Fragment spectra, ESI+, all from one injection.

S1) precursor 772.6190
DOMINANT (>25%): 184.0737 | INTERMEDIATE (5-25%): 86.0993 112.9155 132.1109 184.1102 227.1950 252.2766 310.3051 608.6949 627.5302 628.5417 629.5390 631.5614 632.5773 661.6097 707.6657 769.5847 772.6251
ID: Likely the lipid PC O-36:2 (C44H86NO7P, [M+H]+). (p = 0.74). tR 736 s.
Peak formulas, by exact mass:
  772.6251: C44H87NO7P+ (precursor)
  661.6097: C43H81O4+
  632.5773: C37H79NO4P+
  631.5614: C41H75O4+
  628.5417: C37H75NO4P+
  627.5302: C41H71O4+
  184.1102: C6H19NO3P+
  184.0737: C5H15NO4P+

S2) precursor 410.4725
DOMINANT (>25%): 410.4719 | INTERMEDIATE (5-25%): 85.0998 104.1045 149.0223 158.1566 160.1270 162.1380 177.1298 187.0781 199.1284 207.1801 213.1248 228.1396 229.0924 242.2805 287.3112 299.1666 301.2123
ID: Ion formula probably C28H60N+. This scan alone may not settle the call. Much of the strong signal is not assigned to this ion. tR 780 s.

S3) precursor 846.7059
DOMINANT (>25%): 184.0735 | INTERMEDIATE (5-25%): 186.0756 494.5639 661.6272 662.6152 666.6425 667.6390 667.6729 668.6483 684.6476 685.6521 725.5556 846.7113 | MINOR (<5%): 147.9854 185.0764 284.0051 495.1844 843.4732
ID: Tentatively the lipid SM 42:2;O3 (C47H93N2O7P, [M+NH4]+). (p = 0.57). tR 548 s.
Peak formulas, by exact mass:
  846.7113: C47H97N3O7P+ (precursor)
  667.6390: C46H83O2+
  662.6152: C41H80N3O3+
  494.5639: C34H72N+
  184.0735: C5H15NO4P+

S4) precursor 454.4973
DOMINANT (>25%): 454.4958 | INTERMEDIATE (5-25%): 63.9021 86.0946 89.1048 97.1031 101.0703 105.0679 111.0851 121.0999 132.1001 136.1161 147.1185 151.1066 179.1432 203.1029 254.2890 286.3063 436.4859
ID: Ion formula probably C30H64NO+. This scan alone may not settle the call. Much of the strong signal is not assigned to this ion. tR 538 s.

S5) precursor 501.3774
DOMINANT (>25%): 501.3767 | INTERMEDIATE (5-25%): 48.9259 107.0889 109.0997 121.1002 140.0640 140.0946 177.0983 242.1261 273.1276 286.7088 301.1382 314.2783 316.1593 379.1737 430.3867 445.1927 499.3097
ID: Ion formula probably C26H54NaO7+. Another ion of the same compound would help confirm this. tR 506 s.

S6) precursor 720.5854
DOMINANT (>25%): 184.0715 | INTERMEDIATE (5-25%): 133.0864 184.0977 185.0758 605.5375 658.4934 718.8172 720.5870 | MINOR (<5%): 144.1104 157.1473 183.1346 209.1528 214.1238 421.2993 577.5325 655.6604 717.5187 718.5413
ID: Ion formula probably C40H83NO7P+. This scan alone may not settle the call. tR 763 s.

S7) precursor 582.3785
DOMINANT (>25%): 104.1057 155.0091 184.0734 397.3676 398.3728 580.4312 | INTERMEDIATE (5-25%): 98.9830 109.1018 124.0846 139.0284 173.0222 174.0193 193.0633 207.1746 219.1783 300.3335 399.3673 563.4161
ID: Tentatively the lipid LPS 22:0 (C28H56NO9P, [M+H]+). This scan alone may not settle the call. (p = 0.52). tR 541 s.
Peak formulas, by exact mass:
  397.3676: C25H49O3+
  207.1746: C14H23O+
  184.0734: C5H15NO4P+
  109.1018: C8H13+
  98.9830: H4O4P+

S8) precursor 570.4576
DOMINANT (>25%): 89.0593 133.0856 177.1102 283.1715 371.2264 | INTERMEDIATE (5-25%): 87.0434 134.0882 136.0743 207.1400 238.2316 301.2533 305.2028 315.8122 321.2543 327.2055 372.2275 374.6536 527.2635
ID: Ion formula probably C29H64NO9+. tR 477 s.

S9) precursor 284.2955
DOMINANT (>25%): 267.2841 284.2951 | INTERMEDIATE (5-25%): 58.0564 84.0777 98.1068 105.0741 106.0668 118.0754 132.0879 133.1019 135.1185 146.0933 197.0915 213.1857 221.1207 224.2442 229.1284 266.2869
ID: Ion formula probably C18H38NO+. Much of the strong signal is not assigned to this ion. tR 598 s.

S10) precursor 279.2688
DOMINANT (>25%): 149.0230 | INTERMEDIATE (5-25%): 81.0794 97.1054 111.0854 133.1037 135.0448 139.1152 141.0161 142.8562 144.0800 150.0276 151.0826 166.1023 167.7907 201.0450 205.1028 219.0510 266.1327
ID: Formula: undetermined. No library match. tR 586 s.

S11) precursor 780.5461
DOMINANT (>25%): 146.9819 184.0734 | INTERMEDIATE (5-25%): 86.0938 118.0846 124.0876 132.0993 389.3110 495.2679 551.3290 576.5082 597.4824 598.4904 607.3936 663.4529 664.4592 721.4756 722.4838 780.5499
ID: Ion formula probably C42H80NNaO8P+. Class: Glycerophospholipids. This scan alone may not settle the call. (p = 0.82). tR 659 s.
Peak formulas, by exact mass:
  780.5499: C42H80NNaO8P+ (precursor)
  721.4756: C39H71NaO8P+ (loss of C3H9N)
  607.3936: C32H59NNaO6P+•
  598.4904: C33H70NNaO4P+
  146.9819: C2H5NaO4P+

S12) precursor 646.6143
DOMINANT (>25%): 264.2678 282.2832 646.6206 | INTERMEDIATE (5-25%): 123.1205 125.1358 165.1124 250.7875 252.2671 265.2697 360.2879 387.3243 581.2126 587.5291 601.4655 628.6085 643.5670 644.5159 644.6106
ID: Likely the lipid Cer 42:3;O2 (C42H79NO3, [M+H]+). tR 706 s.

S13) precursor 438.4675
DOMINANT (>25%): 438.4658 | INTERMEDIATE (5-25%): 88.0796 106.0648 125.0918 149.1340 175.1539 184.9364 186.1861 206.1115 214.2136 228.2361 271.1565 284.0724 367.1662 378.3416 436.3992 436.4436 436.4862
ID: Ion formula probably C29H60NO+. This scan alone may not settle the call. tR 631 s.

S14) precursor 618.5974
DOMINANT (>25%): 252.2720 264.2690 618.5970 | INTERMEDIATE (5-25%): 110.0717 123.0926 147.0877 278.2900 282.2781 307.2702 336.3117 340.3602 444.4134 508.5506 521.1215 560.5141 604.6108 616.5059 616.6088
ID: Low-mass fragments fit 123.0926 C7H11N2+. Formula: undetermined. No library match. tR 774 s.

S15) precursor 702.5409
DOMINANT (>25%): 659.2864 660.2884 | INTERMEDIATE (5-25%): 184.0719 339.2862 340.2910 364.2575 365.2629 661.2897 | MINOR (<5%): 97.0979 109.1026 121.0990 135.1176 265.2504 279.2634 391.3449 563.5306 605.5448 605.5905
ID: Ion formula probably C39H77NO7P+. This scan alone may not settle the call. Much of the strong signal is not assigned to this ion. tR 522 s.

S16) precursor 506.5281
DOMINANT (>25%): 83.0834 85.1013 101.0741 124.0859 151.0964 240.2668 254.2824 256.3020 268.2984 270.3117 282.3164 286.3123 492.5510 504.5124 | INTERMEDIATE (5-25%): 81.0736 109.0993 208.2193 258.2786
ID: Ion formula probably C34H68NO+. tR 706 s.

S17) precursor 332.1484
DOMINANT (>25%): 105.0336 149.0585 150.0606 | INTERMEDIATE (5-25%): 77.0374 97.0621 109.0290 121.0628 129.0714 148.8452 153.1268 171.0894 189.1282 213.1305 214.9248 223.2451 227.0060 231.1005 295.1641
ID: Ion formula probably C18H22NO5+. tR 388 s.

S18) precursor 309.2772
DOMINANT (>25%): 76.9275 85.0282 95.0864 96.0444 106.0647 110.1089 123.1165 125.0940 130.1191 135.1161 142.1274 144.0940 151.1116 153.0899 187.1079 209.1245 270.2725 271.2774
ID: Ion formula probably C20H37O2+. This scan alone may not settle the call. Much of the strong signal is not assigned to this ion. tR 573 s.

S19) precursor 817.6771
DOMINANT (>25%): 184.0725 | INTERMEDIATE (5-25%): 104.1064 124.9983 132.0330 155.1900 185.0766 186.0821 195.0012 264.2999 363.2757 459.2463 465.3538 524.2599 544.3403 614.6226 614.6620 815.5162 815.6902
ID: Likely the lipid PC O-38:2 (C46H90NO7P, [M+NH4]+). (p = 0.74). tR 416 s.
Peak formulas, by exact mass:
  614.6620: C43H84N+
  614.6226: C42H80NO+
  184.0725: C5H15NO4P+
  124.9983: C4HN2O3+
  104.1064: C5H14NO+

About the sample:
Source given for the study: Pseudomonas aeruginosa group
Mass spectrometer: maXis
Study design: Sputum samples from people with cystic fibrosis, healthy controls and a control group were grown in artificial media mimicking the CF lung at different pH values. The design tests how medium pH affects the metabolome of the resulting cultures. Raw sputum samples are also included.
This injection: material: sputum culture in artificial CF medium; setting: pH 5.5
Title: WinCF pH Experiments
